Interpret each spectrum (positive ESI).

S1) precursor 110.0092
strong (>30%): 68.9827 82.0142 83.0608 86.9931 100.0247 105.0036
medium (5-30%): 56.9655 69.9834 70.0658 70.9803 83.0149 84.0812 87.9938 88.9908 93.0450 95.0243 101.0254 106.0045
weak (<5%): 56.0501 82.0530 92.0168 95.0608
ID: Likely magnesium adduct ion: MgC3H4NO2+. Eluted at 19 s.

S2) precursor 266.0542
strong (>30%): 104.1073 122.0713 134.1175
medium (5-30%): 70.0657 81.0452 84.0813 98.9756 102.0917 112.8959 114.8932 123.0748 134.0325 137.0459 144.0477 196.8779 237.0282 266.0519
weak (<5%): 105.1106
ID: By mass alone: 122.0713 C6H8N3+, 102.0917 C5H12NO+, 84.0813 C5H10N+, 81.0452 C4H5N2+, 70.0657 C4H8N+. Often a marker: 70.0657 (proline immonium); isomers are possible. No formula scored well. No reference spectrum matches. Eluted at 19 s.

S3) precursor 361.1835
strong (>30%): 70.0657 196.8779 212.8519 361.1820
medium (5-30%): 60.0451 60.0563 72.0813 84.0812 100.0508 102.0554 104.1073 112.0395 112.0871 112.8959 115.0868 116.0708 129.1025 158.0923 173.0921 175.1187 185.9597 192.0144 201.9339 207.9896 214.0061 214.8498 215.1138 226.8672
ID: Likely formula C13H24N6O6 ([M+H]+, ion C13H25N6O6+). Eluted at 18 s.
Annotated peaks: 361.1820: C13H25N6O6+ precursor; 215.1138: C8H15N4O3+ (loss of C5H10N2O3); 175.1187: C6H15N4O2+ (loss of C7H10N2O4); 173.0921: C7H13N2O3+ (loss of C6H12N4O3); 158.0923: C6H12N3O2+; 129.1025: C6H13N2O+; 116.0708: C5H10NO2+; 115.0868: C5H11N2O+; 112.0871: C5H10N3+; 112.0395: C5H6NO2+; 104.1073: C5H14NO+; 102.0554: C4H8NO2+; 100.0508: C3H6N3O+; 84.0812: C5H10N+; 72.0813: C4H10N+; 70.0657: C4H8N+; 60.0451: C2H6NO+

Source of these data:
Sample origin: Mus musculus
Instrument: Q Exactive Plus
Run details: time: 10 days of treatment; treatment: carnitine; intestine segment position: C; material: large intestine tissue; health: acute Chagas disease (T. cruzi infected)
Study: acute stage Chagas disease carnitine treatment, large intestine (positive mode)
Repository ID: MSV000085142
